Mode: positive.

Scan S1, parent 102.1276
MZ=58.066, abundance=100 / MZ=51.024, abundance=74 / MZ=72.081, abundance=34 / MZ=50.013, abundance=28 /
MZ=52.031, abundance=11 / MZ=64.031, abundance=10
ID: [M+H]+ of C6H15N, probably Triethylamine, CCN(CC)CC. Likely class: Organonitrogen compounds. (p = 0.74). Elutes at 2.8 min.
Chance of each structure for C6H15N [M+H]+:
  Triethylamine, CCN(CC)CC: 0.74
  other: 0.26
Assigned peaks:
  58.066 C3H8N+ (loss of C3H8)
  72.081 C4H10N+ (loss of C2H6)

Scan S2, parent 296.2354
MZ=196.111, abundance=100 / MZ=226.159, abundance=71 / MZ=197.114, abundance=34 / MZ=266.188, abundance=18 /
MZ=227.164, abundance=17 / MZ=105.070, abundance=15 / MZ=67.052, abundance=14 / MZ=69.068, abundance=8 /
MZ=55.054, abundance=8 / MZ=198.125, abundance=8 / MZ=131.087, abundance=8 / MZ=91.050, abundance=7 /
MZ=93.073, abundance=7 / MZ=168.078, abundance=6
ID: C21H30N+; most likely C21H29N as [M+H]+. No structure assigned. Likely class: Pyridines and derivatives. (p = 0.78). Elutes at 2.8 min.
Chance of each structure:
  2-(4-ethylphenyl)-5-octylpyridine, CCCCCCCCc1ccc(-c2ccc(CC)cc2)nc1 as [M+H]+: 0.15
  2,6-diethyl-4-(4-methylphenyl)-1-pentan-3-ylpyridin-1-ium, CCc1cc(-c2ccc(C)cc2)cc(CC)[n+]1C(CC)CC as [M]+: 0.08
  Cc1ccccc1-c1cc(CC(C)C)c(CC(C)C)c[n+]1C as [M]+: 0.04
  other: 0.73
Assigned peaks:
  55.054 C4H7+
  105.070 C8H9+
  196.111 C14H14N+
  226.159 C16H20N+ (loss of C5H10)
  266.188 C19H24N+ (loss of C2H6)

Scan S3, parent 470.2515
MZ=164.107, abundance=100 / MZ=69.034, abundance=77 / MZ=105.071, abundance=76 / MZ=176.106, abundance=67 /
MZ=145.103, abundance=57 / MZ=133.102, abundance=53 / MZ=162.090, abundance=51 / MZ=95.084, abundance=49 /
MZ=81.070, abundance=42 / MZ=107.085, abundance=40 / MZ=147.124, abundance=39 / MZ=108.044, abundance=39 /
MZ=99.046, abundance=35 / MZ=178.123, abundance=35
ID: Fragments with one fitting formula: 147.124 C5H15N4O+, 133.102 C10H13+, 105.071 C8H9+, 81.070 C6H9+. Elutes at 2.9 min.

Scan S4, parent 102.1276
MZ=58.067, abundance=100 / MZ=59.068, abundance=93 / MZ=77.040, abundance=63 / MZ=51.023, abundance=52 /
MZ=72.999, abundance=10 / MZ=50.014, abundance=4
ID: Composition C6H16N+; not identified further. This scan alone may not settle the call. Much of the strong signal is not assigned to this ion. Elutes at 2.9 min.

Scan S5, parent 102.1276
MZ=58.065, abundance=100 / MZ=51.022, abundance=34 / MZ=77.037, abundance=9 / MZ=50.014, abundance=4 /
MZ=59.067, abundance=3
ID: [M+H]+ of C6H15N, probably Triethylamine, CCN(CC)CC. (p = 0.76). Elutes at 2.9 min.
Chance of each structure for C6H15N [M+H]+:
  Triethylamine, CCN(CC)CC: 0.76
  other: 0.24
Assigned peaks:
  58.065 C3H8N+ (loss of C3H8)

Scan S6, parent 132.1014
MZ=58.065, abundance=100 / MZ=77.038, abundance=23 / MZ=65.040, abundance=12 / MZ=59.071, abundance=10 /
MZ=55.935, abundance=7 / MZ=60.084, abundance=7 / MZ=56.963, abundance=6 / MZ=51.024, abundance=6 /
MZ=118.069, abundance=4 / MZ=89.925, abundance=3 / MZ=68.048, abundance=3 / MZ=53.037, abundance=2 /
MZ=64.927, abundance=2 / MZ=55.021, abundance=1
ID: Composition C6H14NO2+; not identified further. This scan alone may not settle the call. (p = 0.98). Elutes at 2.9 min.
Chance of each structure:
  Alanine betaine, CC(C(=O)[O-])[N+](C)(C)C as [M+H]+: 0.26
  (2-methoxy-2-oxoethyl)-trimethylazanium, COC(=O)C[N+](C)(C)C as [M]+: 0.05
  Beta-alanine betaine, C[N+](C)(C)CCC(=O)[O-] as [M+H]+: 0.04
  (3-hydroxy-2-oxopropyl)-trimethylazanium, C[N+](C)(C)CC(=O)CO as [M]+: 0.03
  other: 0.62
Assigned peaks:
  51.024 C4H3+ (loss of C2H11NO2)
  58.065 C3H8N+ (loss of C3H6O2)
  65.040 C5H5+ (loss of CH9NO2)

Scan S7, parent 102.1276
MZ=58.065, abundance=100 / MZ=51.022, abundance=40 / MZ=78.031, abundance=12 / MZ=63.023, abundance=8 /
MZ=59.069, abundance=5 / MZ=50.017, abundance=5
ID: [M+H]+ of C6H15N, probably Triethylamine, CCN(CC)CC. (p = 0.76). Elutes at 3.0 min.
Chance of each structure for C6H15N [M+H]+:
  Triethylamine, CCN(CC)CC: 0.76
  other: 0.24
Assigned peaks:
  58.065 C3H8N+ (loss of C3H8)

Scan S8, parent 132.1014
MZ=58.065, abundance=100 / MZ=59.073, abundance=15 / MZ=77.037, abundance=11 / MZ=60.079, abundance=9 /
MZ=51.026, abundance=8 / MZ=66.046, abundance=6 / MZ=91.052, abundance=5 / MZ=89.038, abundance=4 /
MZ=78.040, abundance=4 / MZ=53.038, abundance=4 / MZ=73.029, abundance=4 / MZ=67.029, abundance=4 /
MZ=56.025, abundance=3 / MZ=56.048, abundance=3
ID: [M+H]+ of C6H13NO2; probably Beta-alanine betaine, C[N+](C)(C)CCC(=O)[O-] or a near isomer. (p = 0.72). Elutes at 3.0 min.
Chance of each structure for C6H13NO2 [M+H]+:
  Beta-alanine betaine, C[N+](C)(C)CCC(=O)[O-]: 0.72
  other: 0.28
Assigned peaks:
  58.065 C3H8N+ dimethyliminium
  60.079 C3H10N+ protonated trimethylamine

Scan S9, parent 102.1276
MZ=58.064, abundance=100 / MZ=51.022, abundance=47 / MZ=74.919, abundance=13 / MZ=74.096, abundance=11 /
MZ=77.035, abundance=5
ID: [M+H]+ of C6H15N, probably Triethylamine, CCN(CC)CC. Likely class: Organonitrogen compounds. (p = 0.76). Elutes at 3.0 min.
Chance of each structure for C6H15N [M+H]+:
  Triethylamine, CCN(CC)CC: 0.76
  other: 0.24
Assigned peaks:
  58.064 C3H8N+ (loss of C3H8)
  74.096 C4H12N+ (loss of C2H4)

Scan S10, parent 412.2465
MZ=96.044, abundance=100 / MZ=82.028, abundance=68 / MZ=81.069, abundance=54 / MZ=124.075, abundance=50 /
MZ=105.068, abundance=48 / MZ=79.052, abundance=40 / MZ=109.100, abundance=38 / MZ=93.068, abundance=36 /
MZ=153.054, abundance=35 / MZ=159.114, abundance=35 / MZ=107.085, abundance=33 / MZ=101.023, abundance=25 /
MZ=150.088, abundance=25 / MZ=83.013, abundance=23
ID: Fragments with one fitting formula: 101.023 C4H5O3+, 83.013 C4H3O2+. Elutes at 3.0 min.

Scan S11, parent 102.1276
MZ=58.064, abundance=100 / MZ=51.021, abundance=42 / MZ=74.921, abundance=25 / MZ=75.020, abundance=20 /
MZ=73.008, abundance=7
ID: C6H16N+; most likely C6H15N as [M+H]+. No structure assigned. (p = 0.89). Elutes at 3.0 min.
Chance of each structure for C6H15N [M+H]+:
  Triethylamine, CCN(CC)CC: 0.25
  1,3-Dimethylbutylamine, CC(C)CC(C)N: 0.12
  N,N-dimethylbutylamine, CCCCN(C)C: 0.08
  hexylamine, CCCCCCN: 0.07
  other: 0.48
Assigned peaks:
  58.064 C3H8N+ (loss of C3H8)

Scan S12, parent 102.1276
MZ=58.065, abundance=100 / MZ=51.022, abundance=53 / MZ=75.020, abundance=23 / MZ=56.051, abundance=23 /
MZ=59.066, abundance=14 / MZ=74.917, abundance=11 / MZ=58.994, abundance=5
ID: [M+H]+ of C6H15N, probably Triethylamine, CCN(CC)CC. Elutes at 3.0 min.

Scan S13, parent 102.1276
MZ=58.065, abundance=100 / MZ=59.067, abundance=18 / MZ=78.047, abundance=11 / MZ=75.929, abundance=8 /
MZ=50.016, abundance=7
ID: C6H16N+; most likely C6H15N as [M+H]+. No structure assigned. (p = 0.89). Elutes at 3.1 min.
Chance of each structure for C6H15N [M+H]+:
  Triethylamine, CCN(CC)CC: 0.30
  Dipropylamine, CCCNCCC: 0.11
  1,3-Dimethylbutylamine, CC(C)CC(C)N: 0.10
  N,N-dimethylbutylamine, CCCCN(C)C: 0.07
  other: 0.42
Assigned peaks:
  58.065 C3H8N+ (loss of C3H8)

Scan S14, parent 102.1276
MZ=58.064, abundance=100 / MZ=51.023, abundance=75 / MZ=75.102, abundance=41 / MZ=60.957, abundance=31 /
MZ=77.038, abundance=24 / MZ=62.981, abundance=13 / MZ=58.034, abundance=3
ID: Composition C6H16N+; not identified further. This scan alone may not settle the call. Elutes at 3.1 min.

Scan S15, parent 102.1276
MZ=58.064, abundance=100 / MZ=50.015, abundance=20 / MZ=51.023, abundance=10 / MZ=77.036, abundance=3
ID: [M+H]+ of C6H15N, probably Triethylamine, CCN(CC)CC. Likely class: Organonitrogen compounds. (p = 0.76). Elutes at 3.2 min.
Chance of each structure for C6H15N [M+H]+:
  Triethylamine, CCN(CC)CC: 0.76
  other: 0.24
Assigned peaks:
  58.064 C3H8N+ (loss of C3H8)

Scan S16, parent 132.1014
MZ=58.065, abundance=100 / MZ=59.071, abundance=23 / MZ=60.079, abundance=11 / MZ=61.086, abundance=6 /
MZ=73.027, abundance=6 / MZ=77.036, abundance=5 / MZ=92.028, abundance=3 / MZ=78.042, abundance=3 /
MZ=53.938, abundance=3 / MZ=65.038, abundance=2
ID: Composition C6H14NO2+; not identified further. This scan alone may not settle the call. (p = 0.98). Elutes at 3.2 min.
Chance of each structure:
  Alanine betaine, CC(C(=O)[O-])[N+](C)(C)C as [M+H]+: 0.30
  (2-methoxy-2-oxoethyl)-trimethylazanium, COC(=O)C[N+](C)(C)C as [M]+: 0.06
  Beta-alanine betaine, C[N+](C)(C)CCC(=O)[O-] as [M+H]+: 0.04
  (3-hydroxy-2-oxopropyl)-trimethylazanium, C[N+](C)(C)CC(=O)CO as [M]+: 0.03
  other: 0.57
Assigned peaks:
  58.065 C3H8N+ (loss of C3H6O2)
  73.027 C3H5O2+ (loss of C3H9N)

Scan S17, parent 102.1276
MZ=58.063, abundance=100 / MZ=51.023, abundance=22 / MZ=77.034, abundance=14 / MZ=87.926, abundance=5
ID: Composition C6H16N+; not identified further. This scan alone may not settle the call. Much of the strong signal is not assigned to this ion. Elutes at 3.3 min.

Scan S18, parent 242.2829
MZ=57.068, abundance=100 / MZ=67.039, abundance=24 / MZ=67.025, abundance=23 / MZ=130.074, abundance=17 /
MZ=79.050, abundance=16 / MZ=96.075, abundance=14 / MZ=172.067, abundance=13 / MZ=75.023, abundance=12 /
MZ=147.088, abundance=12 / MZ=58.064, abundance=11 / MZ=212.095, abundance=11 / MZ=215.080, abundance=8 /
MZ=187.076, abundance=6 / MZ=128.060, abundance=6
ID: Ion formula probably C16H36N+. Much of the strong signal is not assigned to this ion. Elutes at 3.3 min.

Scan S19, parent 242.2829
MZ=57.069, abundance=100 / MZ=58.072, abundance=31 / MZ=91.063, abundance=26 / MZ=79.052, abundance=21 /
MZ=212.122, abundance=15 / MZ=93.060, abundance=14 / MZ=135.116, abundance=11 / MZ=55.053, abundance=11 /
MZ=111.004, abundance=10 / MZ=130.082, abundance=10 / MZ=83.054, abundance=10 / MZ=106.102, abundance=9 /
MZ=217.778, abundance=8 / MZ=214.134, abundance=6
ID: Composition C16H36N+; not identified further. Much of the strong signal is not assigned to this ion. Elutes at 3.3 min.

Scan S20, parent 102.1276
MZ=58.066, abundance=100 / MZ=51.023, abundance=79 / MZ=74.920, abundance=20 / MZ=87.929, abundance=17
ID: C6H16N+; most likely C6H15N as [M+H]+. No structure assigned. Elutes at 3.3 min.

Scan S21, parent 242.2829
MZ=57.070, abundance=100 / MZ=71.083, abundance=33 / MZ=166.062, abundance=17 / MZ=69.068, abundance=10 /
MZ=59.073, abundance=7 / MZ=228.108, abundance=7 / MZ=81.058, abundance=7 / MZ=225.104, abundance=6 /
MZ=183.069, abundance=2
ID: Composition C16H36N+; not identified further. Likely class: Organonitrogen compounds. This scan alone may not settle the call. (p = 0.98). Elutes at 3.3 min.
Assigned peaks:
  57.070 C4H9+

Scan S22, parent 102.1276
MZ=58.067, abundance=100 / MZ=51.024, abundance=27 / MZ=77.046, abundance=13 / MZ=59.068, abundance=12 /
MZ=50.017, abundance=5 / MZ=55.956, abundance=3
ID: Composition C6H16N+; not identified further. This scan alone may not settle the call. Much of the strong signal is not assigned to this ion. Elutes at 3.3 min.

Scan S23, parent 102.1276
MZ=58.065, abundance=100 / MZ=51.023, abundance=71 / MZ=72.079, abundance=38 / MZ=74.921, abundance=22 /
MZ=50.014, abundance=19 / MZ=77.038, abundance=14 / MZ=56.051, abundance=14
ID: C6H16N+; most likely C6H15N as [M+H]+. No structure assigned. Elutes at 3.4 min.

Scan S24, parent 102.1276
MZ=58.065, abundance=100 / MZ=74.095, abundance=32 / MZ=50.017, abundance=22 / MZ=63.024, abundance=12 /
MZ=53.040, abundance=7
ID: [M+H]+ of C6H15N, probably Triethylamine, CCN(CC)CC. This scan alone may not settle the call. (p = 0.72). Elutes at 3.4 min.
Chance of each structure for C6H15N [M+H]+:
  Triethylamine, CCN(CC)CC: 0.72
  other: 0.28
Assigned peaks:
  58.065 C3H8N+ (loss of C3H8)

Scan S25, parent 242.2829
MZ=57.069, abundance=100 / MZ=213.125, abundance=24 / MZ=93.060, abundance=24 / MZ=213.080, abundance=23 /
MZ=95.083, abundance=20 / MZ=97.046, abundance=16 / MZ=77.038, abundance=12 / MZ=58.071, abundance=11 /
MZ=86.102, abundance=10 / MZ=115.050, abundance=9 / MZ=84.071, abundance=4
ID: Composition C16H36N+; not identified further. Much of the strong signal is not assigned to this ion. Elutes at 3.5 min.

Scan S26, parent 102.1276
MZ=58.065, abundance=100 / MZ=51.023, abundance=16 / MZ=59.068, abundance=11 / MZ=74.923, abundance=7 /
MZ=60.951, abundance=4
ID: [M+H]+ of C6H15N, probably Triethylamine, CCN(CC)CC. Likely class: Organonitrogen compounds. (p = 0.76). Elutes at 3.5 min.
Chance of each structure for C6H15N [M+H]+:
  Triethylamine, CCN(CC)CC: 0.76
  other: 0.24
Assigned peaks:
  58.065 C3H8N+ (loss of C3H8)

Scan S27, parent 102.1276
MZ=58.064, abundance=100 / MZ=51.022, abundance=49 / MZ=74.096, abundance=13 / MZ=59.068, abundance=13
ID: [M+H]+ of C6H15N, probably Triethylamine, CCN(CC)CC. Likely class: Organonitrogen compounds. (p = 0.76). Elutes at 3.5 min.
Chance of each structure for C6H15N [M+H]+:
  Triethylamine, CCN(CC)CC: 0.76
  other: 0.24
Assigned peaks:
  58.064 C3H8N+ (loss of C3H8)
  74.096 C4H12N+ (loss of C2H4)

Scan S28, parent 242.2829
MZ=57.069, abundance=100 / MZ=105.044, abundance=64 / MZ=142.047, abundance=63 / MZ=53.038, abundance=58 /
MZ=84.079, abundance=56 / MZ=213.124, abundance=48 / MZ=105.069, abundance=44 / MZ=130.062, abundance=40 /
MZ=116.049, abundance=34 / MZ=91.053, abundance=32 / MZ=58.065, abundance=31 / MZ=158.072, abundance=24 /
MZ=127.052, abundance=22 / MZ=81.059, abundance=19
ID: Ion formula probably C16H36N+. Much of the strong signal is not assigned to this ion. Elutes at 3.5 min.

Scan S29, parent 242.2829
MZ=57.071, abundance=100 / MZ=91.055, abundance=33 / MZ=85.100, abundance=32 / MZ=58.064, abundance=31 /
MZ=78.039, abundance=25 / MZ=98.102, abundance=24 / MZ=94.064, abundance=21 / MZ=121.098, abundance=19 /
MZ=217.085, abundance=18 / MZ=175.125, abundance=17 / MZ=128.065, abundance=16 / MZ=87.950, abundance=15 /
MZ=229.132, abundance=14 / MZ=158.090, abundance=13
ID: Composition C16H36N+; not identified further. Elutes at 3.6 min.

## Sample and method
Species named by the depositors: Marine sponges, algae and tunicates
Study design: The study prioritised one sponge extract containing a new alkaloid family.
Extract: n-BuOH partition of EtOH extract
Material: marine sponge n-BuOH extract
Method: UPLC-QTOF MS/MS, Agilent 6545
Data set: Marine Specimens Lab
Accession: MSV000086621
